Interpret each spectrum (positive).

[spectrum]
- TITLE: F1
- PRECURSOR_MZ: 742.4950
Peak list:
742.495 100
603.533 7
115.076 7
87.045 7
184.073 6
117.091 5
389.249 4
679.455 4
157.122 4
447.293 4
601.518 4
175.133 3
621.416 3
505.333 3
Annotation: By mass alone: 87.045 C4H7O2+. Tentative formulas, best first: C40H72NO9S+ (88% of fragment height); C40H73NO9P+ (88% of fragment height). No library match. tR 573 s.

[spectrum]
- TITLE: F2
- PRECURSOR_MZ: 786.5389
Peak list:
786.540 100 <C44H78NNaO7P+ precursor>
184.073 19
117.092 6 <C6H13O2+>
389.249 5
447.291 5
505.335 4
563.377 4
621.420 4
679.459 4
175.133 4 <C9H19O3+>
186.124 3 <C11H17NNa+>
233.177 3 <C12H25O4+>
737.499 3
215.144 2
Annotation: Ion formula probably C44H78NNaO7P+. Another ion of the same compound would help confirm this. tR 574 s.

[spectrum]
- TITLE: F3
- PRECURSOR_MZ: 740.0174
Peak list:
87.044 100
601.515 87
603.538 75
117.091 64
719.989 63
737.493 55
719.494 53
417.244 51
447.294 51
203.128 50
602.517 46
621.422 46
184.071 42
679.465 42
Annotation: By mass alone: 87.044 C4H7O2+. No confident formula. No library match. tR 576 s.

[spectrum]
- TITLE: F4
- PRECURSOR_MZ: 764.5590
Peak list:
117.091 100 <C6H13O2+>
175.133 81 <C9H19O3+>
108.087 72
115.076 48 <C6H11O2+>
233.175 48 <C12H25O4+>
157.122 43 <C9H17O2+>
87.046 41 <C4H7O2+>
137.107 41
99.081 29 <C6H11O+>
166.128 22
184.073 15 <C5H15NO4P+>
367.269 15
309.225 12
425.309 11
Annotation: A weak lead: PC O-36:6, C44H78NO7P, [M+H]+. This scan alone may not settle the call. tR 576 s.

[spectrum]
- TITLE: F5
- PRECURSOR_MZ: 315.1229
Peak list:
149.060 100 <C9H9O2+>
105.034 36 <C7H5O+>
150.064 11
106.038 4
77.042 2
Annotation: Likely Diethylene glycol dibenzoate, O=C(OCCOCCOC(=O)c1ccccc1)c1ccccc1 or a close isomer (C18H18O5, [M+H]+). tR 582 s.
Possible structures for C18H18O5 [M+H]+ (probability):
  Diethylene glycol dibenzoate, O=C(OCCOCCOC(=O)c1ccccc1)c1ccccc1: 42%
  none of these: 58%

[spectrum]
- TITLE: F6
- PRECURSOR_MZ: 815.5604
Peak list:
815.561 100 <C46H81NaO8P+ precursor>
505.334 6
447.291 6
563.373 5
117.091 5 <C6H13O2+>
621.417 5
175.132 4 <C9H19O3+>
389.250 4
186.124 3
679.461 3
737.498 3
157.122 3 <C9H17O2+>
157.104 2
795.544 2
Annotation: Ion formula probably C46H81NaO8P+. Another ion of the same compound would help confirm this. tR 587 s.

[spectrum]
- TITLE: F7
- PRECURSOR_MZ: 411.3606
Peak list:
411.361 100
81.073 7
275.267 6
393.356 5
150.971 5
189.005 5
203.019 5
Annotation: Ion formula C29H47O+; adduct and structure open. This scan alone may not settle the call. tR 610 s.

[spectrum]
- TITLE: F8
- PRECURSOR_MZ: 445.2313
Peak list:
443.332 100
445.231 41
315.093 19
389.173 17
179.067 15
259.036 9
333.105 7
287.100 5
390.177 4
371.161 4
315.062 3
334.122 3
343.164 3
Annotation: Ion formula C20H39NaO7P+; adduct and structure open. Another ion of the same compound would help confirm this. Some main peaks are unassigned, so the spectrum may be mixed. tR 610 s.

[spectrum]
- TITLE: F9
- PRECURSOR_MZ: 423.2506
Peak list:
180.989 100 <C4H6O6P+>
152.995 44 <C3H6O5P+>
162.979 30 <C4H4O5P+>
199.000 18 <C4H8O7P+>
109.101 14 <C8H13+>
107.086 11 <C8H11+>
135.118 11 <C10H15+>
205.195 9 <C15H25+>
134.985 7 <C3H4O4P+>
203.181 6 <C15H23+>
177.163 6 <C13H21+>
215.180 6 <C16H23+>
133.100 6 <C10H13+>
175.150 6 <C13H19+>
Annotation: [M+H]+ of C20H39O7P; a weak lead is dibutyl 2-dibutoxyphosphorylbutanedioate, CCCCOC(=O)CC(C(=O)OCCCC)P(=O)(OCCCC)OCCCC or something close to it. tR 610 s.
Possible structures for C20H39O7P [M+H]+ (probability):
  dibutyl 2-dibutoxyphosphorylbutanedioate, CCCCOC(=O)CC(C(=O)OCCCC)P(=O)(OCCCC)OCCCC: 36%
  (1,4-dioctoxy-1,4-dioxobutan-2-yl)phosphonic acid, CCCCCCCCOC(=O)CC(C(=O)OCCCCCCCC)P(=O)(O)O: 13%
  none of these: 51%

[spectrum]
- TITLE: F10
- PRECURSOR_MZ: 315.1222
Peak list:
149.060 100 <C9H9O2+>
105.035 41 <C7H5O+ benzoyl>
150.064 13
Annotation: Likely Diethylene glycol dibenzoate, O=C(OCCOCCOC(=O)c1ccccc1)c1ccccc1 (C18H18O5, [M+H]+). This scan alone may not settle the call. tR 612 s.
Possible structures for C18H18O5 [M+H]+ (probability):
  Diethylene glycol dibenzoate, O=C(OCCOCCOC(=O)c1ccccc1)c1ccccc1: 83%
  none of these: 17%

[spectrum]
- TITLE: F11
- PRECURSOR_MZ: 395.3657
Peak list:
159.117 100 <C12H15+>
145.103 61 <C11H13+>
133.102 52 <C10H13+>
395.369 49 <C29H47+ precursor>
147.119 32 <C11H15+>
173.133 29 <C13H17+>
81.073 28
199.149 24 <C15H19+>
131.088 24
185.132 23 <C14H17+>
200.202 23
107.086 20 <C8H11+>
135.118 20 <C10H15+>
149.133 19 <C11H17+>
Annotation: Ion formula probably C29H47+. Likely class: Steroids and steroid derivatives. tR 618 s.
Possible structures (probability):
  Ikshusterol, CCC(CCC(C)C1CCC2C3C(O)C=C4CC(O)CCC4(C)C3CCC12C)C(C)C as [M+H-2H2O]+: 19%
  Stigmast-4-ene-3,6-diol, CCC(CCC(C)C1CCC2C3CC(O)C4=CC(O)CCC4(C)C3CCC12C)C(C)C as [M+H-2H2O]+: 4%
  CCC(CCC(C)C1CCC2C3C=CC4=CC=CCC4(C)C3CCC12C)C(C)C as [M+H]+: 4%
  none of these: 73%

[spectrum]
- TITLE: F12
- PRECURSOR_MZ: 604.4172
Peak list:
604.417 100 <C28H62NO10S+ precursor>
166.089 4 <C6H16NO2S+>
177.112 4 <C8H17O4+>
174.071 4
89.060 4 <C4H9O2+>
133.087 3 <C6H13O3+>
144.076 3
221.141 2 <C10H21O5+>
319.189 2 <C19H27O4+>
569.316 2
155.079 2
525.288 2
232.115 2
365.141 2
Annotation: Ion formula probably C28H62NO10S+. This spectrum alone may not be enough to confirm it. tR 620 s.

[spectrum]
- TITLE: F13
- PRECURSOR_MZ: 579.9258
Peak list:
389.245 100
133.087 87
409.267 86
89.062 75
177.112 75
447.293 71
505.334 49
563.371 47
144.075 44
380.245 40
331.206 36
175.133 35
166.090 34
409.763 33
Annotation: By mass alone: 89.062 C4H9O2+. Possible markers: 89.062 (polyethylene glycol unit). No confident formula. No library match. tR 621 s.

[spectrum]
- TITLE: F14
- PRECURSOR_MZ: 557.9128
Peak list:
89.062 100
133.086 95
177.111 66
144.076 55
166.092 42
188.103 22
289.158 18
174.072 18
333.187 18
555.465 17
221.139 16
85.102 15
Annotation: By mass alone: 144.076 C5H10N3O2+, 85.102 C6H13+. No confident formula. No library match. tR 621 s.

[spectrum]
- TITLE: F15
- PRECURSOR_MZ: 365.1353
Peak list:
365.135 100 <C20H22NaO5+ precursor>
243.098 7 <C13H16NaO3+>
105.034 4 <C7H5O+>
363.208 3
163.075 2
Annotation: Ion formula probably C20H22NaO5+. This scan alone may not settle the call. tR 622 s.

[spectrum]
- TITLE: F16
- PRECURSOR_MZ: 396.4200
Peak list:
396.420 100 <C26H54NO+ precursor>
144.138 13 <C8H18NO+>
159.118 5
95.086 5 <C7H11+>
157.105 4
119.087 4
133.101 4
172.171 3 <C10H22NO+>
105.070 3
Annotation: Likely formula C26H53NO ([M+H]+, ion C26H54NO+). tR 623 s.
Possible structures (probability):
  N-octadecyloctanamide, CCCCCCCCCCCCCCCCCCNC(=O)CCCCCCC as [M+H]+: 47%
  4-butyl-4-octadecylmorpholin-4-ium, CCCCCCCCCCCCCCCCCC[N+]1(CCCC)CCOCC1 as [M]+: 4%
  none of these: 49%

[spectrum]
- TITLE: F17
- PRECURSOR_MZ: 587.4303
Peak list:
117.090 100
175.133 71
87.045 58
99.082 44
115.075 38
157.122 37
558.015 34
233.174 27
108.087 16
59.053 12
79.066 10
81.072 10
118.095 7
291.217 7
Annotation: By mass alone: 87.045 C4H7O2+, 81.072 C6H9+. No confident formula. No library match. tR 629 s.

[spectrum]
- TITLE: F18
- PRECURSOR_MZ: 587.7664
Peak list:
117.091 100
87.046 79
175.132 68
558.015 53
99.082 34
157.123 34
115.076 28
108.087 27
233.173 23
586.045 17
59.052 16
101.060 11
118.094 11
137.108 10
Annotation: By mass alone: 87.046 C4H7O2+. No confident formula. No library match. tR 631 s.

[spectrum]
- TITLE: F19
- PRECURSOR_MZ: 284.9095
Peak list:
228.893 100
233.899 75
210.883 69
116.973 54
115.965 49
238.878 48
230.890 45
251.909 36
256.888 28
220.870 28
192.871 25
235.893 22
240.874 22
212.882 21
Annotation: Likely inorganic or metal-containing ion. tR 633 s.

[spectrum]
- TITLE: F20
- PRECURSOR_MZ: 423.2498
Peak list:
180.989 100 <C4H6O6P+>
152.995 52 <C3H6O5P+>
162.980 30 <C4H4O5P+>
199.001 15 <C4H8O7P+>
134.984 7 <C3H4O4P+>
237.048 6
181.991 3
154.000 3
421.253 3
Annotation: Tentatively dibutyl 2-dibutoxyphosphorylbutanedioate, CCCCOC(=O)CC(C(=O)OCCCC)P(=O)(OCCCC)OCCCC (C20H39O7P, [M+H]+). tR 634 s.
Possible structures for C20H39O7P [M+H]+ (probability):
  dibutyl 2-dibutoxyphosphorylbutanedioate, CCCCOC(=O)CC(C(=O)OCCCC)P(=O)(OCCCC)OCCCC: 64%
  none of these: 36%

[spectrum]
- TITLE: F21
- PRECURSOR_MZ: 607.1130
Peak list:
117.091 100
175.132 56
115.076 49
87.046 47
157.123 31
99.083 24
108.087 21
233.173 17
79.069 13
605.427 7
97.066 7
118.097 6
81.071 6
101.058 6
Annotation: By mass alone: 99.083 C6H11O+, 87.046 C4H7O2+, 81.071 C6H9+. No confident formula. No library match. tR 643 s.

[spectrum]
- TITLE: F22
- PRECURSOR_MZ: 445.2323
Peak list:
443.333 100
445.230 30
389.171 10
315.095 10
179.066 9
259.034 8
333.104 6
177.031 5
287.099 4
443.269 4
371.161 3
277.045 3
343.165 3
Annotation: Ion formula C20H39NaO7P+; adduct and structure open. Another ion of the same compound would help confirm this. Some main peaks are unassigned, so the spectrum may be mixed. tR 646 s.

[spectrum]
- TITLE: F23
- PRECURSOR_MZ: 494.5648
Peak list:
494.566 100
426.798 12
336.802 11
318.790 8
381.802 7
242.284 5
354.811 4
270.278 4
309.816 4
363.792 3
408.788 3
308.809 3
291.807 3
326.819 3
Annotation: Likely inorganic or metal-containing ion. tR 649 s.

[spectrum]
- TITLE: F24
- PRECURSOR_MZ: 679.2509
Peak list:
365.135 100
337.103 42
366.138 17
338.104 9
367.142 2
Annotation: Tentative formulas, best first: C40H39O10+ (100% of fragment height). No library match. tR 649 s.

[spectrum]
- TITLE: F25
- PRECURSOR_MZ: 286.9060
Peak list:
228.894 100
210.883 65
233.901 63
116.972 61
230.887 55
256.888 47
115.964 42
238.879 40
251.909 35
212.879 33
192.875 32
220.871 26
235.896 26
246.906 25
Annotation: Likely inorganic or metal-containing ion. tR 653 s.

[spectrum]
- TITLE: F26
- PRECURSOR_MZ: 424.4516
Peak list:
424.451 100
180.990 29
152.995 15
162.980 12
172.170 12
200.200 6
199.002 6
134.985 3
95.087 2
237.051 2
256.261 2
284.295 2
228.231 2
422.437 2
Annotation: Ion formula C28H58NO+; adduct and structure open. This scan alone may not settle the call. tR 654 s.

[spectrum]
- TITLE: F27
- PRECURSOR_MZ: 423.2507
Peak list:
180.990 100 <C4H6O6P+>
152.995 48 <C3H6O5P+>
162.978 29 <C4H4O5P+>
199.001 17 <C4H8O7P+>
134.986 11 <C3H4O4P+>
181.992 7
189.003 6
420.237 5
421.214 5
Annotation: Tentatively dibutyl 2-dibutoxyphosphorylbutanedioate, CCCCOC(=O)CC(C(=O)OCCCC)P(=O)(OCCCC)OCCCC (C20H39O7P, [M+H]+). This scan alone may not settle the call. tR 669 s.
Possible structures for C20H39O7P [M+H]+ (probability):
  dibutyl 2-dibutoxyphosphorylbutanedioate, CCCCOC(=O)CC(C(=O)OCCCC)P(=O)(OCCCC)OCCCC: 58%
  none of these: 42%

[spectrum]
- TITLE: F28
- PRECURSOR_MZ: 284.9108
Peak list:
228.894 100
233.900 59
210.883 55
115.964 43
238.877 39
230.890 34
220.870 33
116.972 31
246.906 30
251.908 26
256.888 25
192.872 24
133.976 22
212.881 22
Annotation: Likely inorganic or metal-containing ion. tR 670 s.

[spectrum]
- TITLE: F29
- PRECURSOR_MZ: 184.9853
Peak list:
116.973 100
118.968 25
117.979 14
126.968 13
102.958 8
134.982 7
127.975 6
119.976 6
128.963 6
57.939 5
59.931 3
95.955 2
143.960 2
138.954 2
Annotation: Likely inorganic or metal-containing ion. tR 672 s.

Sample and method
Species: Homo sapiens
Acquired on: maXis
Preparation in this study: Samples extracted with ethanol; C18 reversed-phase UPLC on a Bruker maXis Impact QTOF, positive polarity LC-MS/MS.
Clinical group: healthy late preterm infant
Material: oral cavity swab
Method: C18 RP-UPLC maXis Impact positive mode
